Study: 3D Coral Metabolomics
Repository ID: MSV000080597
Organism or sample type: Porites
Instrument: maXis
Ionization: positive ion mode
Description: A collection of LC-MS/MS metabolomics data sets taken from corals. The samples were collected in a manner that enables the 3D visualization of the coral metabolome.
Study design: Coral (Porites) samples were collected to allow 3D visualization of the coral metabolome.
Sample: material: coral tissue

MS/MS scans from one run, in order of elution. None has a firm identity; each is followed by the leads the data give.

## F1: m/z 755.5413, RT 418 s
100.111 56
369.209 75 C23H29O4+
371.255 999
372.259 326
387.221 113
389.265 818 C22H38NaO4+
390.272 225
391.283 58
393.237 173 C24H34NaO3+
411.247 72
Interpretation: Ion formula probably C44H76NaO8+.

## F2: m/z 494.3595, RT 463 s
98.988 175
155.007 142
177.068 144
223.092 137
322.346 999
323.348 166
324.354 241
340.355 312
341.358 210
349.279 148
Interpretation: Ion formula probably C25H53NO6P+.

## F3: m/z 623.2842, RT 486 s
241.050 155
521.251 172
531.235 392
532.240 303 C30H34N3O6+ (C6H5N lost)
549.239 381 C34H33N2O5+ (C2H6N2O lost)
550.255 204 C35H36NO5+ (CH3N3O lost)
559.232 324 C34H31N4O4+ (C2H8O2 lost)
591.263 596 C35H35N4O5+ (CH4O lost)
593.263 158
623.289 999 C36H39N4O6+ precursor
Interpretation: Ion formula probably C36H39N4O6+. Likely class: Tetrapyrroles and derivatives.
Possible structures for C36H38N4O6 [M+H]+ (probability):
  C=Cc1c2[nH]c(c1C)C=C1NC(=C3c4[nH]c(c(C)c4C(=O)C3C(=O)OC)C=c3[nH]c(c(C=O)c3CC)=C2)C(CCC(=O)OC)C1C 0.38
  C=Cc1c2[nH]c(c1C)C=C1NC(C3=C(C(=O)OC)C(=O)c4c3[nH]c(c4C)C=c3[nH]c(c(C=O)c3CC)=C2)C(CCC(=O)OC)C1C 0.03
  other 0.59

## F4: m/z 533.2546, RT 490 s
474.232 50
487.252 56 C32H31N4O+ (CH2O2 lost)
489.263 80 C32H33N4O+ (CO2 lost)
499.207 67
500.222 108
505.258 131 C32H33N4O2+ (CO lost)
515.243 999 C33H31N4O2+ (H2O lost)
516.246 259
517.251 53
533.255 503 C33H33N4O3+ precursor
Interpretation: Ion formula probably C33H33N4O3+.

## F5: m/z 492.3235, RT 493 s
145.014 182
187.069 173
204.116 168
251.046 348
307.107 410 C18H15N2O3+
363.171 999 C22H23N2O3+
364.176 249
377.236 207
378.251 301 C24H32N3O+
419.236 237 C26H31N2O3+ (C4H11N lost)
Interpretation: Ion formula probably C30H42N3O3+. A better scan would help confirm this.

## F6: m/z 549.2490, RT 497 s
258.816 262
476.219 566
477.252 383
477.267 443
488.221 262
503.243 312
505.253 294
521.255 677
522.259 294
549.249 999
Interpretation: Neutral losses: CO to 521.255, CH2O2 to 503.243. Formula candidates: C20H41N2O15+ (score 0.15, explains 77%). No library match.

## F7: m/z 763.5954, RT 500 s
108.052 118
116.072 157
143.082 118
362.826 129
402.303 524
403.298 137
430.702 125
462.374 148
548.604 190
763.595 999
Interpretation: Low-mass fragments fit 116.072 C5H10NO2+. Formula: undetermined. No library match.

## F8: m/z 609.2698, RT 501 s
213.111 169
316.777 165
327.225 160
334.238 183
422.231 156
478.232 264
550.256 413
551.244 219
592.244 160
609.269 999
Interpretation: Neutral losses: NH3 to 592.244. Formula candidates: C35H37N4O6+ (score 0.24, explains 72%). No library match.

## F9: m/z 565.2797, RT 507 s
461.231 57 C30H29N4O+
503.237 76 C33H31N2O3+ (CH6N2O lost)
503.367 58
507.228 70 C32H31N2O4+ (C2H6N2 lost)
519.280 67 C33H35N4O2+ (CH2O2 lost)
533.255 54 C33H33N4O3+ (CH4O lost)
547.270 102 C34H35N4O3+ (H2O lost)
548.265 86
550.261 53
565.280 999 C34H37N4O4+ precursor
Interpretation: Ion formula probably C34H37N4O4+. Likely class: Tetrapyrroles and derivatives.

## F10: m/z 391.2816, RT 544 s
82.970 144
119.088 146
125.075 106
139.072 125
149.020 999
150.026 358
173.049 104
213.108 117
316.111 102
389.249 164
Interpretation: Ion formula C24H39O4+; adduct and structure open. A better scan would help confirm this. Much of the strong signal is not assigned to this ion.

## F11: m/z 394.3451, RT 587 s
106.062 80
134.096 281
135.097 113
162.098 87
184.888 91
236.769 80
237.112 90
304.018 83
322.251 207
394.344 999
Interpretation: Ion formula probably C28H44N+. A better scan would help confirm this.

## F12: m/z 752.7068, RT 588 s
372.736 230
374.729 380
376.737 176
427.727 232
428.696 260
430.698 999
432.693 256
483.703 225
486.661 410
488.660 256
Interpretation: Formula: undetermined. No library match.

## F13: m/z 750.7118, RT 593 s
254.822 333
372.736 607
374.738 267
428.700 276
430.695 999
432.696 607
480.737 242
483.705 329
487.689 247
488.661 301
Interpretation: Ion formula probably C51H92NO2+. Much of the strong signal is not assigned to this ion.

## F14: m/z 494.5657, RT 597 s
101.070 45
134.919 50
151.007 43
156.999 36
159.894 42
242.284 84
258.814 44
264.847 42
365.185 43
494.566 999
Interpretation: Ion formula probably C34H72N+.

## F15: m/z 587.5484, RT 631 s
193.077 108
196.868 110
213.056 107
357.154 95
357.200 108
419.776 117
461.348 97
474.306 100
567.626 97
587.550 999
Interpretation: Ion formula C36H72N2NaO2+; adduct and structure open. Another ion of the same compound would help confirm this.

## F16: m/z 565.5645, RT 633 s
281.290 248
282.277 965 C18H36NO+
283.278 157
284.279 69
299.305 145 C18H39N2O+
309.326 185 C20H41N2+
310.310 999 C20H40NO+
311.309 237
327.335 147 C20H43N2O+
328.339 173
Interpretation: [M+H]+ of C36H72N2O2; probably N-[2-(hexadecanoylamino)ethyl]octadecanamide, CCCCCCCCCCCCCCCCCC(=O)NCCNC(=O)CCCCCCCCCCCCCCC or a near isomer.
Possible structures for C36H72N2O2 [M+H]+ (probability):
  N-[2-(hexadecanoylamino)ethyl]octadecanamide, CCCCCCCCCCCCCCCCCC(=O)NCCNC(=O)CCCCCCCCCCCCCCC 0.74
  other 0.26

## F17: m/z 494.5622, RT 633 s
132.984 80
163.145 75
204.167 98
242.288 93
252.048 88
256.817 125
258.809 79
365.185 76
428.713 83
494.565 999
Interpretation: Ion formula probably C34H72N+. A better scan would help confirm this.

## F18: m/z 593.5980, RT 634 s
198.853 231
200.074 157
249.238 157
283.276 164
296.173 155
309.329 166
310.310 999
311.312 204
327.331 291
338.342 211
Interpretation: Ion formula probably C38H77N2O2+. Much of the strong signal is not assigned to this ion.

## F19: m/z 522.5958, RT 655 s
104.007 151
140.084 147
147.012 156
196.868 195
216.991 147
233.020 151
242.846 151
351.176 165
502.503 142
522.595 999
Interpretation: Ion formula probably C36H76N+. Much of the strong signal is not assigned to this ion.

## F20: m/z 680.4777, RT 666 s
439.200 131 C26H32O4P+
495.265 701 C30H40O4P+
496.269 456
498.263 131
551.327 963 C34H48O4P+
552.328 391
607.386 999 C38H56O4P+ (C4H11N lost)
608.396 491
663.452 458 C42H64O4P+ (NH3 lost)
664.458 195
Interpretation: Ion formula probably C42H67NO4P+. Likely class: Organic phosphoric acids and derivatives.

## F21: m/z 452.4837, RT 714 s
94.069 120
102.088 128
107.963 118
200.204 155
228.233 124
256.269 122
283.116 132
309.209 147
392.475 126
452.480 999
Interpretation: Ion formula probably C30H62NO+. A better scan would help confirm this. Much of the strong signal is not assigned to this ion.

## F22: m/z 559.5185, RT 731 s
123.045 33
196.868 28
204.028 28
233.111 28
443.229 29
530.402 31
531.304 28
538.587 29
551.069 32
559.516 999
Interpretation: Ion formula probably C34H68N2NaO2+. Another ion of the same compound would help confirm this.

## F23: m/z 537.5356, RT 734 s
187.108 23
241.131 24
264.304 21
281.295 167 C18H37N2+
282.280 999 C18H36NO+
283.282 164
299.304 75 C18H39N2O+
300.304 36
310.309 39
405.175 22
Interpretation: Tentatively N-[2-(hexadecanoylamino)ethyl]hexadecanamide, CCCCCCCCCCCCCCCC(=O)NCCNC(=O)CCCCCCCCCCCCCCC or a related isomer (C34H68N2O2, [M+H]+). Likely class: Fatty Acyls.
Possible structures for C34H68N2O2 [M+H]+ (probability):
  N-[2-(hexadecanoylamino)ethyl]hexadecanamide, CCCCCCCCCCCCCCCC(=O)NCCNC(=O)CCCCCCCCCCCCCCC 0.69
  other 0.31

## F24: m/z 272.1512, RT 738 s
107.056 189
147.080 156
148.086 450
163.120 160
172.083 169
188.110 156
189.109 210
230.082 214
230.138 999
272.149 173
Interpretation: Formula: undetermined. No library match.

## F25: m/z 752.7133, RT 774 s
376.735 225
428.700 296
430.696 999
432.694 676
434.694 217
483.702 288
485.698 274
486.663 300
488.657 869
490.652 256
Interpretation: Ion formula probably C47H94NO5+. Much of the strong signal is not assigned to this ion.
